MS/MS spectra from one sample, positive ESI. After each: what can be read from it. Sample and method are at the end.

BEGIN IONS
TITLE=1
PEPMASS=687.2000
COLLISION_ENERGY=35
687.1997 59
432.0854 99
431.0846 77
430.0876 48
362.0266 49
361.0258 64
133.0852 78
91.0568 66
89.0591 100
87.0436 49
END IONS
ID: No formula scored well. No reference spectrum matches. Retention time: 98 s.

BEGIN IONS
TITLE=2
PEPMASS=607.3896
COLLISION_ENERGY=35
607.3895 30 precursor
551.3270 73 C34H48O4P+ (loss of C4H8)
495.2647 100 C30H40O4P+ (loss of C8H16)
439.2035 51
383.1403 33
327.0771 39 C18H16O4P+
177.1119 17
133.0854 37
89.0592 38
87.0436 13
END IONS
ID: Ion formula probably C38H56O4P+. The spectrum may be mixed. Retention time: 100 s.

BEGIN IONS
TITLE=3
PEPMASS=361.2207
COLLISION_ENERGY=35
185.0800 46 C9H13O4+ (loss of C9H20O3)
157.0124 6 C6H5O5+
129.0176 100 C5H5O4+
115.0748 7 C6H11O2+
105.0553 6
89.0593 10 C4H9O2+
85.1007 31 C6H13+
83.0851 8 C6H11+
71.0851 42 C5H11+
68.9968 7 C3HO2+
END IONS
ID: Tentatively Tributyl citrate, CCCCOC(=O)CC(O)(CC(=O)OCCCC)C(=O)OCCCC (C18H32O7, [M+H]+). Class: Carboxylic acids and derivatives. The spectrum may be mixed. Retention time: 104 s.
Chance of each structure for C18H32O7 [M+H]+: 63% Tributyl citrate, CCCCOC(=O)CC(O)(CC(=O)OCCCC)C(=O)OCCCC; 14% CCCCCCCCOC(=O)CC(O)(CC(=O)OCCCC)C(=O)O; 9% 2-(2-dodecoxy-2-oxoethyl)-2-hydroxybutanedioic acid, CCCCCCCCCCCCOC(=O)CC(O)(CC(=O)O)C(=O)O; 3% tris(2-methylpropyl) 2-hydroxypropane-1,2,3-tricarboxylate, CC(C)COC(=O)CC(O)(CC(=O)OCC(C)C)C(=O)OCC(C)C; 11% something else

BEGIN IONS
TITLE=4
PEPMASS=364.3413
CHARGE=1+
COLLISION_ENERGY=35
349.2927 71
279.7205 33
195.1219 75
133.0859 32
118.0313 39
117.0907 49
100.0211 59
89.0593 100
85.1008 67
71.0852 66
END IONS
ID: Ion formula probably C20H46NO4+. This ion alone may not settle the call. Some main peaks are unassigned, so the spectrum may be mixed. Retention time: 105 s.

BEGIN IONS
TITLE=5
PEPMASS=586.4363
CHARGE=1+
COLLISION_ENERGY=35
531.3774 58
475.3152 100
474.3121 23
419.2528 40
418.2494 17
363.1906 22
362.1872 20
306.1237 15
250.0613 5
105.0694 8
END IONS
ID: Ion formula probably C36H61NO3P+. This scan alone may not settle the call. Some main peaks are unassigned, so the spectrum may be mixed. Retention time: 97 s.

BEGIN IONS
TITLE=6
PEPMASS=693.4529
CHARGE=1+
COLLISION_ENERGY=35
693.4521 100 precursor
505.3478 10 C28H50NaO6+ (loss of C9H16O4)
438.2841 2
437.2133 4 C21H34NaO8+
211.0930 4 C9H16NaO4+
184.0719 2 C9H12O4+•
125.0951 2 C8H13O+
118.0939 2
117.0904 2 C6H13O2+
115.0750 2 C6H11O2+
END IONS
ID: Ion formula probably C37H66NaO10+. Retention time: 102 s.

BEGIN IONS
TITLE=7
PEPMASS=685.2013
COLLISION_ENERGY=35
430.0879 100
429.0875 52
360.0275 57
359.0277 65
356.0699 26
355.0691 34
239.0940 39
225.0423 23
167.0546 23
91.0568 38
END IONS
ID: Likely siloxane background ion. The spectrum may be mixed. Retention time: 97 s.

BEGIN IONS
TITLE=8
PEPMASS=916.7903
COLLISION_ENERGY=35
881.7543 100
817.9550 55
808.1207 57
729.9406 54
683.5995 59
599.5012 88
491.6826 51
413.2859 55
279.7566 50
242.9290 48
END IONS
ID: Composition C57H106NO7+; not identified further. This scan alone may not settle the call. Some main peaks are unassigned, so the spectrum may be mixed. Retention time: 96 s.

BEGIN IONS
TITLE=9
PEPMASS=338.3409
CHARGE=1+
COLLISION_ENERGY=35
338.3404 100 precursor
321.3138 39 C22H41O+ (loss of NH3)
303.3033 30 C22H39+ (loss of H2O + NH3)
135.1160 19 C10H15+
97.1005 43 C7H13+
95.0849 28 C7H11+
83.0850 50 C6H11+
81.0693 26 C6H9+
71.0851 21 C5H11+
69.0694 51 C5H9+
END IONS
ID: C22H44NO+; most likely C22H43NO as [M+H]+. No structure assigned. Class: Fatty Acyls. Retention time: 102 s.

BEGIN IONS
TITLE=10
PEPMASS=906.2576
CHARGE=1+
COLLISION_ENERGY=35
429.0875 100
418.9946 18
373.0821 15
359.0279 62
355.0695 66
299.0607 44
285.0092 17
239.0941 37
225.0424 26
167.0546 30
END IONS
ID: Likely siloxane background ion. Retention time: 98 s.

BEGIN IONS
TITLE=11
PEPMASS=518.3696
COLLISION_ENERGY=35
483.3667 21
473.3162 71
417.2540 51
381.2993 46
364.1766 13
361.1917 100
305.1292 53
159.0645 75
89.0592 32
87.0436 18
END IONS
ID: No formula scored well. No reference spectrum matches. Retention time: 100 s.

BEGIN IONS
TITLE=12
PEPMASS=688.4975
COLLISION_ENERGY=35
653.4595 77 C37H65O9+ (loss of H2O + NH3)
483.3662 64 C28H51O6+
415.2316 56 C21H35O8+
397.2211 73
227.1268 100 C12H19O4+
189.1112 37 C9H17O4+
171.1008 18 C9H15O3+
125.0955 34 C8H13O+
97.1007 32 C7H13+
87.0436 13 C4H7O2+
END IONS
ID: Ion formula probably C37H70NO10+. Retention time: 103 s.

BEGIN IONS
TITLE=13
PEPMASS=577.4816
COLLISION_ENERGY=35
499.8782 16
221.1370 17
218.7942 12
201.2215 14
177.1114 34
133.0853 36
110.0716 12
108.0613 12
89.0593 100
87.0436 24 C4H7O2+
END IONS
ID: Ion formula probably C36H65O5+. This scan alone may not settle the call. Retention time: 104 s.

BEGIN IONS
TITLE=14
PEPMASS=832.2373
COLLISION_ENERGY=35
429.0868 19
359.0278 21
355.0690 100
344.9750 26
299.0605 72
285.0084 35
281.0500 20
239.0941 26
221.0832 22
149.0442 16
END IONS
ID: No formula scored well. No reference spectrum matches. Retention time: 95 s.

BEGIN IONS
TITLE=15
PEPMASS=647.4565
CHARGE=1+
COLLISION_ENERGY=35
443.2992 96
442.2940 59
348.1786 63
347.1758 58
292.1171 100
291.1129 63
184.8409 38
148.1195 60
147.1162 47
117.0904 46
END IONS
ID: Composition C42H64O3P+; not identified further. This scan alone may not settle the call. Some main peaks are unassigned, so the spectrum may be mixed. Retention time: 99 s.

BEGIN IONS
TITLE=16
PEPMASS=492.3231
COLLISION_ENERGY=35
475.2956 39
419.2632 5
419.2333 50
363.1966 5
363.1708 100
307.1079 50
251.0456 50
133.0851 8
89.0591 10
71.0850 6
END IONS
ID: Neutral losses: NH3 to 475.2956. No formula scored well. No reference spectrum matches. Retention time: 102 s.

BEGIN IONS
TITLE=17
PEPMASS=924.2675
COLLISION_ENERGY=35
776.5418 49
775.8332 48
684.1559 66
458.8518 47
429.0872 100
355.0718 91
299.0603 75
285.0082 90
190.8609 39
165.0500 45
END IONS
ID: Likely siloxane background ion. This scan alone may not settle the call. Retention time: 96 s.

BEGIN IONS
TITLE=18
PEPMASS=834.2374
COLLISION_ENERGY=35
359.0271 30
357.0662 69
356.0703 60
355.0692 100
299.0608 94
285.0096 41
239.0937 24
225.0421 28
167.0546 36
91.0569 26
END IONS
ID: Likely siloxane background ion. Retention time: 96 s.

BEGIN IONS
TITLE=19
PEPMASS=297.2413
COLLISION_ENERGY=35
237.9690 57
136.8862 66
95.0850 97 C7H11+
93.0693 87 C7H9+
81.0694 81 C6H9+
69.0695 100 C5H9+
67.0537 80 C5H7+
57.0695 70 C4H9+
END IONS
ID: C18H33O3+; most likely C18H32O3 as [M+H]+. No structure assigned. Retention time: 103 s.
Chance of each structure for C18H32O3 [M+H]+: 5% 8-(3-octyloxiren-2-yl)octanoic acid, CCCCCCCCC1=C(CCCCCCCC(=O)O)O1; 95% something else

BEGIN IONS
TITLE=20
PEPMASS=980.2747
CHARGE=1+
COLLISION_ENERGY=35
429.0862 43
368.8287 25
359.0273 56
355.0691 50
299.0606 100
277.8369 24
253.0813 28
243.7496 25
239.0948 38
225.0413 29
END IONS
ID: Likely siloxane background ion. This scan alone may not settle the call. Retention time: 95 s.

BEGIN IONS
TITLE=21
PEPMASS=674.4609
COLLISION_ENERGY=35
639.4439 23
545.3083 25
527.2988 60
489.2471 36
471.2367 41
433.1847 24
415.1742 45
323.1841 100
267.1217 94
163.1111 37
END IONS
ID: No formula scored well. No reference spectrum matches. The spectrum may be mixed. Retention time: 103 s.

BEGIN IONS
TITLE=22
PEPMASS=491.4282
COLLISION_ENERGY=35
474.3147 58
418.2544 35
362.1898 64
361.1902 23
306.1254 23
177.1116 21
133.0854 29
89.0592 100
85.1007 33 C6H13+
71.0852 33 C5H11+
END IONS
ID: Tentatively 2-[2-[2-[2-(2-octadecoxyethoxy)ethoxy]ethoxy]ethoxy]ethanol, CCCCCCCCCCCCCCCCCCOCCOCCOCCOCCOCCO or a related isomer (C28H58O6, [M+H]+). The spectrum may be mixed. Retention time: 101 s.
Chance of each structure for C28H58O6 [M+H]+: 64% 2-[2-[2-[2-(2-octadecoxyethoxy)ethoxy]ethoxy]ethoxy]ethanol, CCCCCCCCCCCCCCCCCCOCCOCCOCCOCCOCCO; 36% something else

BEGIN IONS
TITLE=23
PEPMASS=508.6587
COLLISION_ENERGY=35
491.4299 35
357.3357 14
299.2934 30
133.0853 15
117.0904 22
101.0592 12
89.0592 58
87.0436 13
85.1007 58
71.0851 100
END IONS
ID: No formula scored well. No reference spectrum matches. The spectrum may be mixed. Retention time: 100 s.

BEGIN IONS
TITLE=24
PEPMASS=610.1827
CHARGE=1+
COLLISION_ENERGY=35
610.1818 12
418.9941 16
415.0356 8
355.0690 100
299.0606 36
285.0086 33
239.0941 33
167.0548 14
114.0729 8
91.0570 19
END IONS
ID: Likely siloxane background ion. Retention time: 97 s.

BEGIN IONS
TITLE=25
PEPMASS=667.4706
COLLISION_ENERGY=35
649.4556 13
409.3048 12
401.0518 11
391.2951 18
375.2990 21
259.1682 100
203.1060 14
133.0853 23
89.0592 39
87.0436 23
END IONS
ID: No formula scored well. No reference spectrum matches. Retention time: 104 s.

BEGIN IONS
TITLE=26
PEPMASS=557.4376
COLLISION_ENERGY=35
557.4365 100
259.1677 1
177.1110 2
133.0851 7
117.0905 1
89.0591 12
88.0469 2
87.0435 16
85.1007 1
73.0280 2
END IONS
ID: Ranked ion formulas (unconfirmed): C32H61O7+, score 0.19. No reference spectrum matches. The spectrum may be mixed. Retention time: 105 s.

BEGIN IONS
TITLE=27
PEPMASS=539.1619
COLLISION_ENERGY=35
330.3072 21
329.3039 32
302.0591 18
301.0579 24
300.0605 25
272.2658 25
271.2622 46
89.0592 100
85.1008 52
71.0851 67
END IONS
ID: Ranked ion formulas (unconfirmed): C25H28N2NaO10+, score 0.16. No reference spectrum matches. The spectrum may be mixed. Retention time: 100 s.

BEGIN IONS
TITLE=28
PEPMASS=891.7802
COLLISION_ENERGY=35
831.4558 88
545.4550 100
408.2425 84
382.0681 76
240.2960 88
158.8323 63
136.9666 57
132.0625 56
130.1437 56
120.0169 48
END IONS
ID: Ion formula probably C55H104NO7+. What was isolated is the M+1 isotope of that ion. Retention time: 99 s.

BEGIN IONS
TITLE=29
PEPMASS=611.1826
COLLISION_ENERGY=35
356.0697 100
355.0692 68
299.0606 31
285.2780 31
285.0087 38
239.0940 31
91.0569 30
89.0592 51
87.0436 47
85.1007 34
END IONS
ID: No formula scored well. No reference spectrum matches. Retention time: 100 s.

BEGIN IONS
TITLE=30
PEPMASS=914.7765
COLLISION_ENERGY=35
879.7390 99 C57H99O6+ (loss of H2O + NH3)
819.8277 63
601.5173 100 C39H69O4+
597.4858 83 C39H65O4+
187.2276 48
168.8636 49
130.0643 42
103.0675 33
100.0084 31
95.9611 31
END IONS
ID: Ion formula probably C57H104NO7+. Class: Glycerolipids. This scan alone may not settle the call. Retention time: 97 s.

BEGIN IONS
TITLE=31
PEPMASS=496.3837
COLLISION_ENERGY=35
283.1741 56 C12H27O7+
257.2459 18 C16H33O2+
133.0854 30 C6H13O3+
103.0749 18 C5H11O2+
89.0592 100 C4H9O2+
87.0437 17 C4H7O2+
85.1007 57 C6H13+
73.0282 18 C3H5O2+
71.0852 67 C5H11+
69.0695 19 C5H9+
END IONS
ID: C25H54NO8+; most likely C25H50O8 as [M+NH4]+. No structure assigned. The spectrum may be mixed. Retention time: 102 s.
Chance of each structure for C25H50O8 [M+NH4]+: 16% CCCCCCCCCCCCC(=O)OCCOCCOCCOCCOCCOCCO (in silico); 7% CCCCCCCCCCCCOCCOCCOCCOCCOCCOCCC(=O)O; 77% something else

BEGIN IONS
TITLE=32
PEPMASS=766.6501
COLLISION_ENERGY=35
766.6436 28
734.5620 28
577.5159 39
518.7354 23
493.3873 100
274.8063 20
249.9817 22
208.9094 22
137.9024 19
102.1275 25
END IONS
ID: Ion formula probably C46H88NO7+. This scan alone may not settle the call. Some main peaks are unassigned, so the spectrum may be mixed. Retention time: 98 s.

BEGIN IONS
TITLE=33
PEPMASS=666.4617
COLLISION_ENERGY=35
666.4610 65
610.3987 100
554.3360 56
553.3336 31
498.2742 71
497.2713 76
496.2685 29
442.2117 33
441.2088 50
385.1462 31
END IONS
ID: Neutral losses: C4H8 to 610.3987. No formula scored well. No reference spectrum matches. Retention time: 99 s.

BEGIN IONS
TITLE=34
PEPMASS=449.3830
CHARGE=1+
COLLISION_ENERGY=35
282.2780 84
229.8810 26
141.9575 27
89.0592 100
85.1009 36 C6H13+
71.0852 58 C5H11+
END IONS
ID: Ion formula probably C25H53O6+. Retention time: 103 s.
Chance of each structure for C25H52O6 [M+H]+: 35% CCCCCCCCCCCCCCCOCCOCCOCCOCCOCCO; 3% CC(C)CCCC(C)CCCC(C)CCOCCOCCOCCOCCOCCO; 62% something else

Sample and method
Species: Homo sapiens
Acquired on: Obitrap ID-X Tribrid
Sample: material: tibial bone; method: HILIC, positive ESI, metabolomics; clinical group: deceased body donor; time: 2-10 days (fresh, pre-placement); decomposition stage: Fresh
Dataset: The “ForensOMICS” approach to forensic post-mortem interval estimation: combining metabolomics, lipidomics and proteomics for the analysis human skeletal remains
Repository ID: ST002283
